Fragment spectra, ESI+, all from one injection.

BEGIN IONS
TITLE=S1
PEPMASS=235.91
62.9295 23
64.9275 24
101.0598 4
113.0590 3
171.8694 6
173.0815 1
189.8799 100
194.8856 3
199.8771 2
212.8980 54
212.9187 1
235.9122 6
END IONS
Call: Reads as inorganic or metal-containing ion. Estimated probability 0.80. Retention 10.6 min.

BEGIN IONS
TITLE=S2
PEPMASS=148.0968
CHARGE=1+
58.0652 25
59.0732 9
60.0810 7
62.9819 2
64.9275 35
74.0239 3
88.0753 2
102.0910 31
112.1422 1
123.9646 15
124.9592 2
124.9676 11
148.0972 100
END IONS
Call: Fragments with one fitting formula: 102.0910 C5H12NO+, 88.0753 C4H10NO+, 74.0239 C2H4NO2+, 60.0810 C3H10N+, 58.0652 C3H8N+. Retention 10.6 min.

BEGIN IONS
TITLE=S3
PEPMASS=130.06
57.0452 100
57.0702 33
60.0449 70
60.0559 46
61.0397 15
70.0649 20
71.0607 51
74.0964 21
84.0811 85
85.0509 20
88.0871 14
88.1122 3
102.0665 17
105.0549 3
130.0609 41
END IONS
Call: Fragments with one fitting formula: 102.0665 C3H8N3O+, 71.0607 C3H7N2+, 60.0449 C2H6NO+, 57.0452 C2H5N2+. Retention 10.6 min.

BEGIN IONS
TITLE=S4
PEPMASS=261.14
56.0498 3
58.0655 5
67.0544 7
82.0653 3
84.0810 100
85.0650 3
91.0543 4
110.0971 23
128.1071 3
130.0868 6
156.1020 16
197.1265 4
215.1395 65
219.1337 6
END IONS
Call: Fragments with one fitting formula: 156.1020 C8H14NO2+, 130.0868 C6H12NO2+, 84.0810 C5H10N+, 67.0544 C5H7+, 58.0655 C3H8N+. Possible markers: 84.0810 (lysine or pipecolate immonium). Retention 10.6 min.

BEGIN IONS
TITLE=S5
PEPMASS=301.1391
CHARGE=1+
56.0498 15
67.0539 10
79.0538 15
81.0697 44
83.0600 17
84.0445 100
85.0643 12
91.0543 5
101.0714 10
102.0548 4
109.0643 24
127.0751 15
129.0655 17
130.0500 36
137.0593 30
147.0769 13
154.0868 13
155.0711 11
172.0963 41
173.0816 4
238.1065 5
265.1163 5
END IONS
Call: Fragments with one fitting formula: 154.0868 C8H12NO2+, 147.0769 C5H11N2O3+, 130.0500 C5H8NO3+, 129.0655 C5H9N2O2+, 127.0751 C7H11O2+, 101.0714 C4H9N2O+, 84.0445 C4H6NO+, 83.0600 C4H7N2+, 81.0697 C6H9+, 79.0538 C6H7+, 67.0539 C5H7+, 56.0498 C3H6N+. Possible markers: 84.0445 (glutamate or glutamine fragment). Retention 10.6 min.

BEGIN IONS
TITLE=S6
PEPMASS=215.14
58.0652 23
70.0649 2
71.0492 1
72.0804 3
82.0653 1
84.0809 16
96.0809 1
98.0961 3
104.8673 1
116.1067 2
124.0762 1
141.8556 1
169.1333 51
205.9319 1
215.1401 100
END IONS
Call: Fragments with one fitting formula: 169.1333 C9H17N2O+, 98.0961 C6H12N+, 84.0809 C5H10N+, 72.0804 C4H10N+, 58.0652 C3H8N+. Possible markers: 84.0809 (lysine or pipecolate immonium). Retention 10.6 min.

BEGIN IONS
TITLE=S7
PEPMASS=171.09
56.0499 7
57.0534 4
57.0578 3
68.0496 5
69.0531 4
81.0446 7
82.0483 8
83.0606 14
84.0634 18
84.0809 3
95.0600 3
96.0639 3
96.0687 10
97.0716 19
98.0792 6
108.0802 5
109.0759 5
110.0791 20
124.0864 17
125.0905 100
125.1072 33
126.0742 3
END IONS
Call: Fragments with one fitting formula: 83.0606 C4H7N2+, 81.0446 C4H5N2+, 68.0496 C4H6N+, 56.0499 C3H6N+. Retention 10.7 min.

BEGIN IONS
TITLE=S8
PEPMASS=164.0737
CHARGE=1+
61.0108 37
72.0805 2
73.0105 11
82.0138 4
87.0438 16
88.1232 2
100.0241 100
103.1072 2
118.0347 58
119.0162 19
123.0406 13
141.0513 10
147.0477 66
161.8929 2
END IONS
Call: Fragments with one fitting formula: 87.0438 C4H7O2+. Retention 10.7 min.

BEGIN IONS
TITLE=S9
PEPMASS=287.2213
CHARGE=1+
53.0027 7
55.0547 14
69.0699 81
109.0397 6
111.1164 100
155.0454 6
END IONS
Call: Fragments with one fitting formula: 111.1164 C8H15+, 69.0699 C5H9+, 55.0547 C4H7+. Retention 10.7 min.

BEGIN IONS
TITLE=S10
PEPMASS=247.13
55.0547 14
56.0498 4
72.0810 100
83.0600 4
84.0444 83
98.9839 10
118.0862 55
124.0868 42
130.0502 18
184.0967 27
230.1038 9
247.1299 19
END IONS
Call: Fragments with one fitting formula: 130.0502 C5H8NO3+, 124.0868 C6H10N3+, 118.0862 C5H12NO2+, 84.0444 C4H6NO+, 72.0810 C4H10N+, 55.0547 C4H7+. Possible markers: 84.0444 (glutamate or glutamine fragment). Retention 10.7 min.

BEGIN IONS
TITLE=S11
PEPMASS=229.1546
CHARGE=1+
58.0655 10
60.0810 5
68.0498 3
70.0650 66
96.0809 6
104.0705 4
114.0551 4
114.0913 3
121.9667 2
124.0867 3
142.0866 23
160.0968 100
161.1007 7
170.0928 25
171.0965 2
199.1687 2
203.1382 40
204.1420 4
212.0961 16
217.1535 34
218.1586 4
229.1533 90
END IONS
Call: Fragments with one fitting formula: 170.0928 C7H12N3O2+, 160.0968 C7H14NO3+, 142.0866 C7H12NO2+, 96.0809 C6H10N+, 70.0650 C4H8N+, 58.0655 C3H8N+. Possible markers: 70.0650 (proline immonium). Retention 10.7 min.

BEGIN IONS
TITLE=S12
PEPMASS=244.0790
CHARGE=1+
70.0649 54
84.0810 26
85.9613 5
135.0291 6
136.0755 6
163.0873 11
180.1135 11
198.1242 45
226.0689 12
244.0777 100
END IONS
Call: Fragments with one fitting formula: 84.0810 C5H10N+, 70.0649 C4H8N+. Possible markers: 84.0810 (lysine or pipecolate immonium), 70.0649 (proline immonium). Retention 10.7 min.

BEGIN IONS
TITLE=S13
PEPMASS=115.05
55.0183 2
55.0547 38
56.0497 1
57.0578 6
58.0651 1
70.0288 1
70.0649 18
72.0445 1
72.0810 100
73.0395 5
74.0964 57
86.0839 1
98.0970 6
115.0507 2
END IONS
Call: No annotation. Retention 10.7 min.

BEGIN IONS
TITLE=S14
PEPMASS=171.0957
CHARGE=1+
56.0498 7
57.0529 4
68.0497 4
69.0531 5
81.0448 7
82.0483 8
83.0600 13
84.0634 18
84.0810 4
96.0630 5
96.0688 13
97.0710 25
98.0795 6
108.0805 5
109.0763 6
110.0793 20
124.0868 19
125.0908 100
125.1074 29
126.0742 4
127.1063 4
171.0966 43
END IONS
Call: Composition C7H12N3O2+; not identified further. The selected precursor is its M+1 isotope peak. Retention 10.7 min.

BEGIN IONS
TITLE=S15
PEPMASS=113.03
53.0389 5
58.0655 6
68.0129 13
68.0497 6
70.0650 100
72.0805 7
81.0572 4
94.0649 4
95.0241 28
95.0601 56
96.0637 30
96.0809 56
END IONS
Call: Fragments with one fitting formula: 68.0497 C4H6N+. Retention 10.7 min.

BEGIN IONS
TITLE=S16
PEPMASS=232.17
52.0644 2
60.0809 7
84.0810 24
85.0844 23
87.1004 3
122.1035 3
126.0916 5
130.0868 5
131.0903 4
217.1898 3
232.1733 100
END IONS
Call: Fragments with one fitting formula: 126.0916 C7H12NO+, 84.0810 C5H10N+, 60.0809 C3H10N+. Possible markers: 84.0810 (lysine or pipecolate immonium). Retention 10.7 min.

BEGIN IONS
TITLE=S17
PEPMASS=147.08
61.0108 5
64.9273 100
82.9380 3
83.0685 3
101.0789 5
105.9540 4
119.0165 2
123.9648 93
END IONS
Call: Reads as inorganic or metal-containing ion. Estimated probability 0.80. Retention 10.7 min.

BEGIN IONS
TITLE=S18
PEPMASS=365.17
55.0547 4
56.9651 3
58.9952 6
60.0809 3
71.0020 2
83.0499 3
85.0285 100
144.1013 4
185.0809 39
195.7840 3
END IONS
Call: Fragments with one fitting formula: 85.0285 C4H5O2+. Possible markers: 85.0285 (the acylcarnitine marker). Retention 10.8 min.

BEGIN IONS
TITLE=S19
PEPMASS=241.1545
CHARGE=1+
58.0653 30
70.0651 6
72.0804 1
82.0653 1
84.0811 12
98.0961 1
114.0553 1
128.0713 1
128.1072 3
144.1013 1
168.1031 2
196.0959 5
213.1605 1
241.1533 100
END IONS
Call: Fragments with one fitting formula: 128.1072 C7H14NO+, 84.0811 C5H10N+, 70.0651 C4H8N+, 58.0653 C3H8N+. Possible markers: 84.0811 (lysine or pipecolate immonium), 70.0651 (proline immonium). Retention 10.8 min.

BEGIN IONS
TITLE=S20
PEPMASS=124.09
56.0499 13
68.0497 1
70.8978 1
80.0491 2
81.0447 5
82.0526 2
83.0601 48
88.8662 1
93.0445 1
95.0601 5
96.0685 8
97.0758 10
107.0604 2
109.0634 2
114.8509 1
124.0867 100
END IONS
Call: Not annotated. Retention 10.8 min.

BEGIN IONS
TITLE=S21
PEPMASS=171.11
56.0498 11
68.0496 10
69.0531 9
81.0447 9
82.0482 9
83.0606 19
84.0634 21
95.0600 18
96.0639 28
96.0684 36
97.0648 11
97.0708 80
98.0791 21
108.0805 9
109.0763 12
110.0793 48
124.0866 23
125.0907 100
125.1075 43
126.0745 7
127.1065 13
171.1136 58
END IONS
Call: Fragments with one fitting formula: 124.0866 C6H10N3+, 95.0600 C5H7N2+. Retention 10.8 min.

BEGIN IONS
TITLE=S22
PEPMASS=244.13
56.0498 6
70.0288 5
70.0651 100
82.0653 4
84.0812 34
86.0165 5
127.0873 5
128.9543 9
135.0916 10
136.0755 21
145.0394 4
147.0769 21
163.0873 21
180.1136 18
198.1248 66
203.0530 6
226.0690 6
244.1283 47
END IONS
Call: Fragments with one fitting formula: 147.0769 C5H11N2O3+, 136.0755 C8H10NO+, 135.0916 C8H11N2+, 84.0812 C5H10N+, 70.0651 C4H8N+, 56.0498 C3H6N+. Possible markers: 136.0755 (tyrosine immonium), 84.0812 (lysine or pipecolate immonium), 70.0651 (proline immonium). Retention 10.8 min.

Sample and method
Species: Homo sapiens
Acquired on: Q Exactive
Sample metadata: extract: chloroform/methanol/water (1:3:1); method: pHILIC, Q Exactive, positive mode MS/MS; material: urine; clinical group: resistant hypertension patients; smoking: NonSmoker
Data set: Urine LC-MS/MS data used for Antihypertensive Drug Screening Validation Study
